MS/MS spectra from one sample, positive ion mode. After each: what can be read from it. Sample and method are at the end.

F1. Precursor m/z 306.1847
strong (>30%): 306.1845 [precursor]
medium (5-30%): 242.1539 [C16H20NO+] 260.1643
weak (<5%): 80.9480 81.0699 [C6H9+] 95.0856 [C7H11+] 122.0965 [C8H12N+] 148.0756 [C9H10NO+] 160.0757 [C10H10NO+] 214.1590 [C15H20N+] 232.1696 [C15H22NO+] 243.1576 249.1149 261.1680 263.1306 264.1375 [C16H19NNaO+] 270.1483 276.1353 [C17H19NNaO+] 277.1461 288.1735 [C19H23NNa+] 290.1496 291.1611 [C18H22NNaO+•]
Result: Tentative composition C19H25NNaO+. Another ion of the same compound would help confirm this. Retention time: 2.9 min.

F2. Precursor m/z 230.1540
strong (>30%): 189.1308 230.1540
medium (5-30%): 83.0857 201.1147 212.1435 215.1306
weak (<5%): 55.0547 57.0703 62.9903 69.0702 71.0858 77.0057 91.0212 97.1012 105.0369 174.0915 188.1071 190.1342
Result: Composition C15H20NO+; not identified further. Retention time: 2.9 min.

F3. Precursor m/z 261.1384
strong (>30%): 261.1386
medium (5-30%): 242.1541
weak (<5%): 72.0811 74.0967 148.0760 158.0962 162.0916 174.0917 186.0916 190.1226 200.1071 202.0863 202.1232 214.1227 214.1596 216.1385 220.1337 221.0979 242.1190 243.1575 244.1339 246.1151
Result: Fragments with one fitting formula: 74.0967 C4H12N+, 72.0811 C4H10N+. Formula: undetermined. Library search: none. Retention time: 2.9 min.

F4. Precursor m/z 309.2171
strong (>30%): 136.1122 [C9H14N+] 222.1492 [C13H20NO2+]
medium (5-30%): 59.0496 [C3H7O+] 186.1279 190.1229 [C12H16NO+] 204.1386 [C13H18NO+] 223.1525 264.1595 [C15H22NO3+] 279.1616 292.1696
weak (<5%): 162.1280 178.1228 [C11H16NO+] 265.1422 268.1312 277.1819 278.1534 280.1655 292.1334 295.1925
Result: C17H29N2O3+; most likely C17H28N2O3 as [M+H]+. No structure assigned. Retention time: 2.9 min.

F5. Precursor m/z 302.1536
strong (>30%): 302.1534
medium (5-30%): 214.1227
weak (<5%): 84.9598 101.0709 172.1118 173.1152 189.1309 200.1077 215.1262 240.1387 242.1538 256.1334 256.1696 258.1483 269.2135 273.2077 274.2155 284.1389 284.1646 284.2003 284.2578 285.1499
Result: Formula candidates: C21H20NO+ (39% of fragment height). Top candidate: [M+H]+ of C21H19NO. If C21H20NO+: assigned ions: 214.1227 C14H16NO+, 172.1118 C12H14N+. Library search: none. Retention time: 2.8 min.

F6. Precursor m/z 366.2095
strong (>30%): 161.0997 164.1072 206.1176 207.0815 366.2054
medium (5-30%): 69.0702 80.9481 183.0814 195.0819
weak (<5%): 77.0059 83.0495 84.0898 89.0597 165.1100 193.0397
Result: Formula candidates: C20H32NO3S+ (67% of fragment height). Top candidate: [M+H]+ of C20H31NO3S. If C20H32NO3S+: fragment formulas: 206.1176 C12H16NO2+, 183.0814 C13H11O+, 164.1072 C10H14NO+, 161.0997 C8H17OS+, 83.0495 C5H7O+, 77.0059 C2H5OS+, 69.0702 C5H9+. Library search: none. Retention time: 2.4 min.

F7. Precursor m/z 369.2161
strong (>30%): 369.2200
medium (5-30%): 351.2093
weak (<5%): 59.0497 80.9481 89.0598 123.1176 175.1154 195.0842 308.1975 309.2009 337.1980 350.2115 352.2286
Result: Fragments with one fitting formula: 123.1176 C9H15+, 89.0598 C4H9O2+, 59.0497 C3H7O+. Formula: undetermined. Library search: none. Retention time: 2.8 min.

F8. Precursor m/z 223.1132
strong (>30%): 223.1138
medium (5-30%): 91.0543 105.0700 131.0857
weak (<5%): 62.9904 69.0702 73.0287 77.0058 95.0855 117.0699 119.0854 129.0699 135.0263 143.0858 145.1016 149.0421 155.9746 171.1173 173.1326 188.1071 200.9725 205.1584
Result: Composition C11H20NaOS+; not identified further. Another ion of the same compound would help confirm this. Retention time: 3.0 min.

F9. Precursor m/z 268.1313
strong (>30%): 226.1229 [C15H16NO+] 268.1310 [precursor]
medium (5-30%): 184.1122 [C13H14N+] 187.0990 208.1123 [C15H14N+] 223.1155 250.1225
weak (<5%): 80.9481 105.0337 [C7H5O+] 148.0754 [C9H10NO+] 170.0602 225.9685 227.1263 250.0043 250.1590
Result: C15H19NNaO2+; most likely C15H19NO2 as [M+Na]+. No structure assigned. Another ion of the same compound would help confirm this. Retention time: 3.0 min.

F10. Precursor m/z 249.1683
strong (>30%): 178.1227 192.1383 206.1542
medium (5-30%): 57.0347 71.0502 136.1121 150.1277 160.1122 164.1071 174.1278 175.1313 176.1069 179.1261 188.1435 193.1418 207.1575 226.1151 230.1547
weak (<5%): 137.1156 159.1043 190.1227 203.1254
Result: Composition C15H22NO2+; not identified further. What was isolated is the M+1 isotope of that ion. Retention time: 3.0 min.

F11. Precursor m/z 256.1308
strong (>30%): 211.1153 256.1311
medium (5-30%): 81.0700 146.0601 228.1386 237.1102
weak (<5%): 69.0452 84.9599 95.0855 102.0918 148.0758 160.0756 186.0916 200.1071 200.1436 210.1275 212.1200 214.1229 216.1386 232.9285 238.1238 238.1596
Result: Composition C14H19NNaO2+; not identified further. Another ion of the same compound would help confirm this. Retention time: 2.7 min.

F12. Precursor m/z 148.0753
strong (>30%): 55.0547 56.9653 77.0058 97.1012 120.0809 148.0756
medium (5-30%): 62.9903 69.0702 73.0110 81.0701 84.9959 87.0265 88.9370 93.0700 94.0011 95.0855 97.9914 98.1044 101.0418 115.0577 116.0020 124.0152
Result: Tentative composition C9H10NO+. Retention time: 2.6 min.

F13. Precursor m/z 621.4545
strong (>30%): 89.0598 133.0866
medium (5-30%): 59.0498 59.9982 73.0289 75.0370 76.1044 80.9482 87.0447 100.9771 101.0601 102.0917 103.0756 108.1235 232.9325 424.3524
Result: Fragments with one fitting formula: 133.0866 C6H13O3+, 103.0756 C5H11O2+, 102.0917 C5H12NO+, 101.0601 C5H9O2+, 89.0598 C4H9O2+, 87.0447 C4H7O2+, 73.0289 C3H5O2+, 59.0498 C3H7O+. Possible markers: 133.0866 (polyethylene glycol unit), 89.0598 (polyethylene glycol unit). Formula: undetermined. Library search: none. Retention time: 2.6 min.

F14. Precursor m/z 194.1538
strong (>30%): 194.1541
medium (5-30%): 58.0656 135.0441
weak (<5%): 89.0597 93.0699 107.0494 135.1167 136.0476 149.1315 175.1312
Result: Composition C12H20NO+; not identified further. A better scan would help confirm this. Retention time: 3.0 min.

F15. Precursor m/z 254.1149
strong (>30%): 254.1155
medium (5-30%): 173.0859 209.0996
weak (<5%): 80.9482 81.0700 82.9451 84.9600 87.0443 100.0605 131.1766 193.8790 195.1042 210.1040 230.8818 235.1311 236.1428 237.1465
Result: Composition C14H17NNaO2+; not identified further. Another ion of the same compound would help confirm this. Retention time: 2.5 min.

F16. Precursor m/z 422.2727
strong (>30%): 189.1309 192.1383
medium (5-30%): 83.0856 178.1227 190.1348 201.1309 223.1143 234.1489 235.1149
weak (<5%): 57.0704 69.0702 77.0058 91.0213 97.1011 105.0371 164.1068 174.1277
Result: Formula candidates: C24H40NO3S+ (93% of fragment height). Top candidate: [M+H]+ of C24H39NO3S. If C24H40NO3S+: fragment formulas: 235.1149 C14H19OS+, 234.1489 C14H20NO2+, 223.1143 C13H19OS+, 201.1309 C11H21OS+, 192.1383 C12H18NO+, 189.1309 C10H21OS+, 178.1227 C11H16NO+, 164.1068 C10H14NO+, 83.0856 C6H11+, 77.0058 C2H5OS+. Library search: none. Retention time: 2.9 min.

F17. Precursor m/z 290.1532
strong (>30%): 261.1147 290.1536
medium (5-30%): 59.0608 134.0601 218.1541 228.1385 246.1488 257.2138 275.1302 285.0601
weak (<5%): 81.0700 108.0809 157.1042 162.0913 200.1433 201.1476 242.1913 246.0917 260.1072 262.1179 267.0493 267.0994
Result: Fragments with one fitting formula: 108.0809 C7H10N+, 59.0608 C2H7N2+. Formula: undetermined. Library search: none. Retention time: 2.6 min.

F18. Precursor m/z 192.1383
strong (>30%): 55.0547 [C4H7+] 69.0702 [C5H9+] 79.0016 83.0857 [C6H11+] 97.1012 [C7H13+]
medium (5-30%): 57.0704 [C4H9+] 64.9861 70.0735 71.0858 [C5H11+] 77.0058 81.0701 [C6H9+] 84.0890 93.0171 95.0856 [C7H11+] 98.1045 103.0378 107.0327 122.0965 [C8H12N+] 136.1121 [C9H14N+] 150.0916 [C9H12NO+] 150.1278 [C10H16N+] 174.1279 [C12H16N+]
Result: Composition C12H18NO+; not identified further. Retention time: 3.0 min.

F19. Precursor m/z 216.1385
strong (>30%): 216.1388 [precursor]
medium (5-30%): 175.1152 198.1278 [C14H16N+]
weak (<5%): 55.0547 57.0703 62.9903 69.0702 [C5H9+] 77.0058 81.0700 83.0857 [C6H11+] 91.0212 105.0368 160.0757 [C10H10NO+] 171.1172 174.0913 [C11H12NO+] 176.1186 183.1044 188.1066 188.1436 [C13H18N+] 199.1313 201.1149 [C13H15NO+•]
Result: Composition C14H18NO+; not identified further. Retention time: 2.7 min.

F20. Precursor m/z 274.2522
strong (>30%): 274.2525 [precursor]
medium (5-30%): 74.0967 [C4H12N+] 256.1332
weak (<5%): 87.0554 201.1311 214.1223 228.1379 256.1689 257.1334
Result: Tentative composition C19H32N+. Retention time: 3.0 min.

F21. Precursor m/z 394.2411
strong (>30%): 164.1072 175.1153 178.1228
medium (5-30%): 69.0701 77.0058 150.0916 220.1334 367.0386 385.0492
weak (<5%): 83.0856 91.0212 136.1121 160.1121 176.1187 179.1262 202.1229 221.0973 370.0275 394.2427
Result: Formula candidates: C22H36NO3S+ (71% of fragment height). Top candidate: [M+H]+ of C22H35NO3S. If C22H36NO3S+: assigned ions: 220.1334 C13H18NO2+, 178.1228 C11H16NO+, 175.1153 C9H19OS+, 164.1072 C10H14NO+, 150.0916 C9H12NO+, 77.0058 C2H5OS+, 69.0701 C5H9+. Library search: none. Retention time: 2.6 min.

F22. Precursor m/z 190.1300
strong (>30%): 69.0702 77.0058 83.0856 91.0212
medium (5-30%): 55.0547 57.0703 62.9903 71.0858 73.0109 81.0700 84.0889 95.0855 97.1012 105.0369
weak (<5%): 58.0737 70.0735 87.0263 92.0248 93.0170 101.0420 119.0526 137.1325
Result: Fragments with one fitting formula: 97.1012 C7H13+, 95.0855 C7H11+, 83.0856 C6H11+, 81.0700 C6H9+, 71.0858 C5H11+, 69.0702 C5H9+, 57.0703 C4H9+, 55.0547 C4H7+. Formula: undetermined. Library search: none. Retention time: 2.8 min.

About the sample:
Source given for the study: environmental samples
MS platform: Q Exactive
Preparation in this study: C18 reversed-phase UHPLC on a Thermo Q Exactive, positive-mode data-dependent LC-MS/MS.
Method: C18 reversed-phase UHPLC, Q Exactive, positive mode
Title: EMP 500 Metabolomics
Keywords: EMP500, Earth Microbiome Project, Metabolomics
